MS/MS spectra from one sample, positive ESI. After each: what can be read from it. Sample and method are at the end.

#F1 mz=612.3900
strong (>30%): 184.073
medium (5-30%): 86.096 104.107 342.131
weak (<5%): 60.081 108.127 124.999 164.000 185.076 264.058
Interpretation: Fragments with one fitting formula: 104.107 C5H14NO+, 86.096 C5H12N+. No formula scored well. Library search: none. Eluted at 6.0 min.

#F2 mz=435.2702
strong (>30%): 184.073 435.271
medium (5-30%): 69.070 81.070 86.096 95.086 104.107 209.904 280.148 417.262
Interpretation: Fragments with one fitting formula: 104.107 C5H14NO+, 95.086 C7H11+, 86.096 C5H12N+, 81.070 C6H9+, 69.070 C5H9+. No formula scored well. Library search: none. Eluted at 6.0 min.

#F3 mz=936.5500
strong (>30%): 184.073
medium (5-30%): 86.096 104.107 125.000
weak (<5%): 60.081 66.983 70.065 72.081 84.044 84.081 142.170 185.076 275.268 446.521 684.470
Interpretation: Fragments with one fitting formula: 104.107 C5H14NO+, 86.096 C5H12N+. No formula scored well. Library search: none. Eluted at 6.0 min.

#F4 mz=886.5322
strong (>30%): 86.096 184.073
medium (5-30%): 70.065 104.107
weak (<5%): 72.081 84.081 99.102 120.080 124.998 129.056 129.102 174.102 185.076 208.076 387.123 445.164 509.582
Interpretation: Fragments with one fitting formula: 104.107 C5H14NO+, 86.096 C5H12N+, 70.065 C4H8N+. No formula scored well. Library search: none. Eluted at 6.0 min.

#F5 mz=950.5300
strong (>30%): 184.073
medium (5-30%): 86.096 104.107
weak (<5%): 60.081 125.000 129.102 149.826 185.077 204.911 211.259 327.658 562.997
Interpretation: Fragments with one fitting formula: 104.107 C5H14NO+, 86.096 C5H12N+. No formula scored well. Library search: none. Eluted at 6.1 min.

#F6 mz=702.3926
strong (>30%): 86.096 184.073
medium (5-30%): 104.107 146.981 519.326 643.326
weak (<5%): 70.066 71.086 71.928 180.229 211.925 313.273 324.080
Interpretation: Fragments with one fitting formula: 104.107 C5H14NO+, 86.096 C5H12N+. No formula scored well. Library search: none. Eluted at 6.2 min.

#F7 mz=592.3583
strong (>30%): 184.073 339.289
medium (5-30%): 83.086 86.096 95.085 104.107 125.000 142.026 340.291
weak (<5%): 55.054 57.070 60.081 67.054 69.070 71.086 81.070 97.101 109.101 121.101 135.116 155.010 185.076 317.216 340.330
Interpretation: Tentatively the lipid PE 24:2;O (C29H54NO9P, [M+H]+). Estimated probability 0.55. Eluted at 6.8 min.
Peak assignments: m/z 339.289 C21H39O3+; m/z 184.073 C5H15NO4P+; m/z 142.026 C2H9NO4P+; m/z 125.000 C2H6O4P+; m/z 104.107 C5H14NO+; m/z 95.085 C7H11+; m/z 86.096 C5H12N+; m/z 83.086 C6H11+

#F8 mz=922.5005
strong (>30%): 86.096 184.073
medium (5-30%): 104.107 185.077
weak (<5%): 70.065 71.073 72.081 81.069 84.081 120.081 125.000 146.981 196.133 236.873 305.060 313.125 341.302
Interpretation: Fragments with one fitting formula: 104.107 C5H14NO+, 86.096 C5H12N+. No formula scored well. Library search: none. Eluted at 6.8 min.

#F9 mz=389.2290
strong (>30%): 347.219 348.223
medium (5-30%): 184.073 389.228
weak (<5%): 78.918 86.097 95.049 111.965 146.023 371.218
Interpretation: Tentative composition C21H34NaO5+. Estimated probability 0.60. Eluted at 7.0 min.
Peak assignments: m/z 389.228 precursor; m/z 347.219 C19H32NaO4+ loss of C2H2O
Ranked candidates for C21H34O5 [M+Na]+: 4-hydroxy-6-(16-hydroxy-2-oxohexadecyl)pyran-2-one, O=C(CCCCCCCCCCCCCCO)Cc1cc(O)cc(=O)o1, p=0.11; something else, p=0.89

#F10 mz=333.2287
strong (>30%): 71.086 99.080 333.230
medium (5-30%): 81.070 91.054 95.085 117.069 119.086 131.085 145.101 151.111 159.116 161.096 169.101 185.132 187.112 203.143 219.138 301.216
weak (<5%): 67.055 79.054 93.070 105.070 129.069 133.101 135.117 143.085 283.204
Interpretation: Fragments with one fitting formula: 169.101 C13H13+, 159.116 C12H15+, 145.101 C11H13+, 143.085 C11H11+, 135.117 C10H15+, 133.101 C10H13+, 131.085 C10H11+, 129.069 C10H9+, 119.086 C9H11+, 117.069 C9H9+, 105.070 C8H9+, 99.080 C6H11O+, 95.085 C7H11+, 93.070 C7H9+, 91.054 C7H7+, 81.070 C6H9+, 79.054 C6H7+, 71.086 C5H11+, 67.055 C5H7+. No formula scored well. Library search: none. Eluted at 7.5 min.

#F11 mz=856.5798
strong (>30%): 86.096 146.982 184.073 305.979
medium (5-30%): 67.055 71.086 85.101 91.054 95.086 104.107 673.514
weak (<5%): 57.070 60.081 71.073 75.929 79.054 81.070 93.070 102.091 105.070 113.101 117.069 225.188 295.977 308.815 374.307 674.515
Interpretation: Probably PC 40:6, C48H84NO8P, as [M+Na]+. Another ion of the same compound would help confirm this. Estimated probability 0.85. Eluted at 9.0 min.
Peak assignments: m/z 146.982 C2H5NaO4P+; m/z 117.069 C9H9+; m/z 104.107 C5H14NO+; m/z 102.091 C5H12NO+; m/z 95.086 C7H11+; m/z 93.070 C7H9+; m/z 91.054 C7H7+; m/z 86.096 C5H12N+; m/z 85.101 C6H13+; m/z 81.070 C6H9+; m/z 71.086 C5H11+; m/z 67.055 C5H7+

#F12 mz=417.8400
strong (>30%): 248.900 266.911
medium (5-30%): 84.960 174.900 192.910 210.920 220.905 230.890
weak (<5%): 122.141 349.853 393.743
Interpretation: Reads as inorganic or metal-containing ion. Estimated probability 0.80. Eluted at 12.1 min.

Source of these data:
Sample origin: Mus musculus
Mass spectrometer: Q Exactive
Preparation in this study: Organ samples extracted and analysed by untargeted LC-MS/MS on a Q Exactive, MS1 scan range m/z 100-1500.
Sex: female
Material: heart
Study: ABX 3D Mouse Plates 22-28
Keywords: 3DMouse
